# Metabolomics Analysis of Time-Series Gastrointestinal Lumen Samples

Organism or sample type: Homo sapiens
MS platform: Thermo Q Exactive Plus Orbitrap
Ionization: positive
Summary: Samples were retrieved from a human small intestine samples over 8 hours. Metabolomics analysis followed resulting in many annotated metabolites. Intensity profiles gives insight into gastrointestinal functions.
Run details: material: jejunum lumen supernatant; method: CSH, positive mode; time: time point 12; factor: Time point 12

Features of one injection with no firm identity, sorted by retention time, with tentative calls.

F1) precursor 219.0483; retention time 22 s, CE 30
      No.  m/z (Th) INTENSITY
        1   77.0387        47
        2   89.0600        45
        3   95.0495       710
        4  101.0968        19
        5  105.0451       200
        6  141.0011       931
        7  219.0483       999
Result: Likely Diphenylsulfone, O=S(=O)(c1ccccc1)c1ccccc1 (C12H10O2S, [M+H]+). Likely class: Benzene and substituted derivatives. (p = 0.90).
Peak assignments: 219.0483: precursor | 141.0011: C6H5O2S+ from *S(=O)(=O)c1ccccc1 | 95.0495: C6H7O+ (C6H4OS lost) | 77.0387: C6H5+ phenyl
Chance of each structure for C12H10O2S [M+H]+: 0.90 Diphenylsulfone, O=S(=O)(c1ccccc1)c1ccccc1 | 0.10 something else

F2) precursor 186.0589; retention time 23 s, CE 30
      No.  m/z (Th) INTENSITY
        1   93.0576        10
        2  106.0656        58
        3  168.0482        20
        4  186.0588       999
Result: Tentative composition C8H12NO2S+. The call may need more than this one scan. (p = 0.77).
Peak assignments: 186.0588: precursor | 168.0482: C8H10NOS+ (H2O lost) | 106.0656: C7H8N+ (CH4O2S lost) | 93.0576: C6H7N+•

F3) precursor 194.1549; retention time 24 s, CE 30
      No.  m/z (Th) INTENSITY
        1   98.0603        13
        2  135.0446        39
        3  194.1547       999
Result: Tentative composition C12H20NO+. Another ion of the same compound would help confirm this.

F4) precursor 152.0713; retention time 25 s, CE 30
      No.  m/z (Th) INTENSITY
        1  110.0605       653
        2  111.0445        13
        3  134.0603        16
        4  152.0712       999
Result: Ion C8H10NO2+, likely [M+H]+ of C8H9NO2; structure open. (p = 0.77).
Peak assignments: 152.0712: precursor | 110.0605: C6H8NO+ (C2H2O lost)
Chance of each structure for C8H9NO2 [M+H]+: 0.34 Acetaminophen, CC(=O)Nc1ccc(O)cc1 | 0.03 3-Acetamidophenol, CC(=O)Nc1cccc(O)c1 | 0.63 something else

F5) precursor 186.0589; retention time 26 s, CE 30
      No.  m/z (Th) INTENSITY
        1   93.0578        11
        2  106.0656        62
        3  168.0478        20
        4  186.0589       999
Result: Tentative composition C8H12NO2S+. The call may need more than this one scan. (p = 0.84).
Peak assignments: 186.0589: precursor | 168.0478: C8H10NOS+ (H2O lost) | 106.0656: C7H8N+ (CH4O2S lost) | 93.0578: C6H7N+•

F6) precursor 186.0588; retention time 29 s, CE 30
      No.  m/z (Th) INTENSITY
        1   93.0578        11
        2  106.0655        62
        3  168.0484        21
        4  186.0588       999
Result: Tentative composition C8H12NO2S+. The call may need more than this one scan. (p = 0.78).
Peak assignments: 186.0588: precursor | 168.0484: C8H10NOS+ (H2O lost) | 106.0655: C7H8N+ (CH4O2S lost) | 93.0578: C6H7N+•

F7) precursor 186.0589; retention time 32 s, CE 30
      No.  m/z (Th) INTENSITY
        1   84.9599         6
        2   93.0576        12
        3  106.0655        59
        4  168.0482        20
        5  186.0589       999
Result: Tentative composition C8H12NO2S+. The call may need more than this one scan. (p = 0.82).
Peak assignments: 186.0589: precursor | 168.0482: C8H10NOS+ (H2O lost) | 106.0655: C7H8N+ (CH4O2S lost) | 93.0576: C6H7N+•

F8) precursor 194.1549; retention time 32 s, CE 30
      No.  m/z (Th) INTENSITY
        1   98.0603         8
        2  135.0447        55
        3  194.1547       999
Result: Tentative composition C12H20NO+. Another ion of the same compound would help confirm this.

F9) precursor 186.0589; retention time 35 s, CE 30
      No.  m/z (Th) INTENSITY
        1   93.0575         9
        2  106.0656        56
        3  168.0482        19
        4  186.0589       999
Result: Tentative composition C8H12NO2S+. The call may need more than this one scan. (p = 0.82).
Peak assignments: 186.0589: precursor | 168.0482: C8H10NOS+ (H2O lost) | 106.0656: C7H8N+ (CH4O2S lost) | 93.0575: C6H7N+•

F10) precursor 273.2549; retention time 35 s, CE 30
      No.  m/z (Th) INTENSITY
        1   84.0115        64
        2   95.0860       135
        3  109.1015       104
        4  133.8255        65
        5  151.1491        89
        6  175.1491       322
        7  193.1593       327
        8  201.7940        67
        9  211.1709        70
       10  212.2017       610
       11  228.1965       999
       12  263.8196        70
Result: Tentative composition C15H33N2O2+. Another ion of the same compound would help confirm this. (p = 0.77).
Peak assignments: 228.1965: C13H26NO2+ (C2H7N lost) | 212.2017: C13H26NO+ (C2H7NO lost) | 109.1015: C8H13+ (C7H20N2O2 lost) | 95.0860: C7H11+ (C8H22N2O2 lost)

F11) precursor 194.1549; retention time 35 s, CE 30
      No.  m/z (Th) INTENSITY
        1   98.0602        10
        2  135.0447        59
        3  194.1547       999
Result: Tentative composition C12H20NO+. Another ion of the same compound would help confirm this.

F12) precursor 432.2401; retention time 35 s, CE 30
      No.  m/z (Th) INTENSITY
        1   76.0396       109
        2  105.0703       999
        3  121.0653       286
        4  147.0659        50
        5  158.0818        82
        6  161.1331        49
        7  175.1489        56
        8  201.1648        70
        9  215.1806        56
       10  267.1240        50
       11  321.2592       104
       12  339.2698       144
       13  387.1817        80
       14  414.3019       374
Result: Ion C24H34NO6+, likely [M+NH4]+ of C24H30O6; structure open. A better scan would help confirm this. (p = 0.92).
Peak assignments: 387.1817: C22H27O6+ (C2H7N lost) | 267.1240: C14H19O5+ (C10H15NO lost) | 215.1806: C16H23+ | 201.1648: C15H21+ | 175.1489: C13H19+ | 161.1331: C12H17+ | 158.0818: C7H12NO3+ | 147.0659: C6H11O4+ | 121.0653: C8H9O+ | 105.0703: C8H9+

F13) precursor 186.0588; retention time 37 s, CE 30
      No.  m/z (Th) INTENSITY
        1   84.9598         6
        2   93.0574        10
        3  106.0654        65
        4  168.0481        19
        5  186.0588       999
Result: Tentative composition C8H12NO2S+. The call may need more than this one scan. (p = 0.59).
Peak assignments: 186.0588: precursor | 168.0481: C8H10NOS+ (H2O lost) | 106.0654: C7H8N+ (CH4O2S lost) | 93.0574: C6H7N+•

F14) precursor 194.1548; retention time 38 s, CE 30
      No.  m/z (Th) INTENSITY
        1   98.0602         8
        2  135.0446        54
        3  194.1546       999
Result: Composition C12H20NO+; not identified further. Another ion of the same compound would help confirm this.

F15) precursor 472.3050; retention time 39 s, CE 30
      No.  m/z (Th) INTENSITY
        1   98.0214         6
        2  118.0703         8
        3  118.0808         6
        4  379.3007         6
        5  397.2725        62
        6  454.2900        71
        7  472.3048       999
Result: Composition C26H43NNaO5+; not identified further. Another ion of the same compound would help confirm this.

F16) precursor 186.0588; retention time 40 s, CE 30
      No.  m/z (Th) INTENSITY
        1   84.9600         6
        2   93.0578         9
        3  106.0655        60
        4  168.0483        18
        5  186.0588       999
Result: Tentative composition C8H12NO2S+. The call may need more than this one scan. (p = 0.63).
Peak assignments: 186.0588: precursor | 168.0483: C8H10NOS+ (H2O lost) | 106.0655: C7H8N+ (CH4O2S lost) | 93.0578: C6H7N+•

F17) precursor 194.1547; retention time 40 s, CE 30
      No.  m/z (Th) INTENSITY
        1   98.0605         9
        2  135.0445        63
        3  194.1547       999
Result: Composition C12H20NO+; not identified further. Another ion of the same compound would help confirm this.

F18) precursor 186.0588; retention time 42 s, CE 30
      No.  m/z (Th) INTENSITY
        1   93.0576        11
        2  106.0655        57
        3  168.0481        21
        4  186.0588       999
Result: Tentative composition C8H12NO2S+. The call may need more than this one scan. (p = 0.73).
Peak assignments: 186.0588: precursor | 168.0481: C8H10NOS+ (H2O lost) | 106.0655: C7H8N+ (CH4O2S lost) | 93.0576: C6H7N+•

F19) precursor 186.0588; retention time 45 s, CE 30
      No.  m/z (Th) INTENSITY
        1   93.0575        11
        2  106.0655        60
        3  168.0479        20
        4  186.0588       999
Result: Tentative composition C8H12NO2S+. The call may need more than this one scan. (p = 0.74).
Peak assignments: 186.0588: precursor | 168.0479: C8H10NOS+ (H2O lost) | 106.0655: C7H8N+ (CH4O2S lost) | 93.0575: C6H7N+•

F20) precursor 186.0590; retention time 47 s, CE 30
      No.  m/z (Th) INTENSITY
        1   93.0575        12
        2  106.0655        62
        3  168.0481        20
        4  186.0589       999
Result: Tentative composition C8H12NO2S+. The call may need more than this one scan. (p = 0.82).
Peak assignments: 186.0589: precursor | 168.0481: C8H10NOS+ (H2O lost) | 106.0655: C7H8N+ (CH4O2S lost) | 93.0575: C6H7N+•

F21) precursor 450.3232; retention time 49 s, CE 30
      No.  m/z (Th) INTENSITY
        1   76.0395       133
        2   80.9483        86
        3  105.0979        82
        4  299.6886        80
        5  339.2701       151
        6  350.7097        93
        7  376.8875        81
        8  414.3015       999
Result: [M+H]+ of C26H43NO5; probably glycodeoxycholic acid, CC(CCC(=O)NCC(=O)O)C1CCC2C3CCC4CC(O)CCC4(C)C3CC(O)C12C or a near isomer. (p = 0.72).
Peak assignments: 414.3015: C26H40NO3+ (2 H2O lost) | 339.2701: C24H35O+ (C2H9NO4 lost) | 76.0395: C2H6NO2+
Chance of each structure for C26H43NO5 [M+H]+: 0.18 glycodeoxycholic acid, CC(CCC(=O)NCC(=O)O)C1CCC2C3CCC4CC(O)CCC4(C)C3CC(O)C12C | 0.82 something else

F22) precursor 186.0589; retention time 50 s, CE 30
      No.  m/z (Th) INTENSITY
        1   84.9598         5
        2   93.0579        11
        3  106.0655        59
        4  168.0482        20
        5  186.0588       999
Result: Tentative composition C8H12NO2S+. The call may need more than this one scan. (p = 0.76).
Peak assignments: 186.0588: precursor | 168.0482: C8H10NOS+ (H2O lost) | 106.0655: C7H8N+ (CH4O2S lost) | 93.0579: C6H7N+•

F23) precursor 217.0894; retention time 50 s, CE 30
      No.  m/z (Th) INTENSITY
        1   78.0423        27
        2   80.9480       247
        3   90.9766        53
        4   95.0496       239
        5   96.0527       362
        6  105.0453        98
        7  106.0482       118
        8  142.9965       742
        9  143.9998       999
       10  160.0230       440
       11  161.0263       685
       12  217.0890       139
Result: Mass differences fit C4H8 to 161.0263. Fragments with one fitting formula: 95.0496 C6H7O+.

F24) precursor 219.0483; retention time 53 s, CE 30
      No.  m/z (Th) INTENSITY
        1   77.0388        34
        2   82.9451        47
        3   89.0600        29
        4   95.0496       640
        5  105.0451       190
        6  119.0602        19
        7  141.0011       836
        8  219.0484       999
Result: Likely Diphenylsulfone, O=S(=O)(c1ccccc1)c1ccccc1 (C12H10O2S, [M+H]+). (p = 0.89).
Peak assignments: 219.0484: precursor | 141.0011: C6H5O2S+ from *S(=O)(=O)c1ccccc1 | 95.0496: C6H7O+ (C6H4OS lost) | 77.0388: C6H5+ phenyl
Chance of each structure for C12H10O2S [M+H]+: 0.89 Diphenylsulfone, O=S(=O)(c1ccccc1)c1ccccc1 | 0.11 something else

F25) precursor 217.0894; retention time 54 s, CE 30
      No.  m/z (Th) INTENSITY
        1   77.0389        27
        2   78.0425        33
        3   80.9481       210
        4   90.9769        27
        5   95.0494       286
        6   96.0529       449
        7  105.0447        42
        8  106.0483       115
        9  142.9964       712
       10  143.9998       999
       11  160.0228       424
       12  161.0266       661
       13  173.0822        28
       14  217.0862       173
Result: Reads as magnesium adduct ion (MgC4H16N3O4Na+). (p = 0.55)

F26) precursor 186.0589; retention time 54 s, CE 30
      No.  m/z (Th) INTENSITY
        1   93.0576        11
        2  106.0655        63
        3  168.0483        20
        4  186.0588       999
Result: Tentative composition C8H12NO2S+. The call may need more than this one scan. (p = 0.73).
Peak assignments: 186.0588: precursor | 168.0483: C8H10NOS+ (H2O lost) | 106.0655: C7H8N+ (CH4O2S lost) | 93.0576: C6H7N+•

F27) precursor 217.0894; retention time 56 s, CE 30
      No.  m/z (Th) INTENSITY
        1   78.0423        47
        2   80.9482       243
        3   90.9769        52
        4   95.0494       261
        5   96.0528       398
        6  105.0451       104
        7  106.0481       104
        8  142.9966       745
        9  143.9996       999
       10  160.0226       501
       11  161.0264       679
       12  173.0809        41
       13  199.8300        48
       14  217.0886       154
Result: Mass differences fit C4H8 to 161.0264. Fragments with one fitting formula: 95.0494 C6H7O+.

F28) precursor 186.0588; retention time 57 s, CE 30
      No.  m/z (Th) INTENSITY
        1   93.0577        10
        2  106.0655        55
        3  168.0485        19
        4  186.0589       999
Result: Tentative composition C8H12NO2S+. The call may need more than this one scan. (p = 0.71).
Peak assignments: 186.0589: precursor | 168.0485: C8H10NOS+ (H2O lost) | 106.0655: C7H8N+ (CH4O2S lost) | 93.0577: C6H7N+•

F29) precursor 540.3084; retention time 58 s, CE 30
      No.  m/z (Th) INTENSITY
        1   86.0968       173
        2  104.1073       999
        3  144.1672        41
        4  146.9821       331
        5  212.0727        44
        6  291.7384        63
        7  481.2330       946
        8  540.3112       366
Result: Ion C26H48NNaO7P+, likely [M+Na]+ of C26H48NO7P; structure open. (p = 0.98).
Peak assignments: 540.3112: precursor | 481.2330: C23H39NaO7P+ (C3H9N lost) | 146.9821: C2H5NaO4P+ | 104.1073: C5H14NO+ | 86.0968: C5H12N+
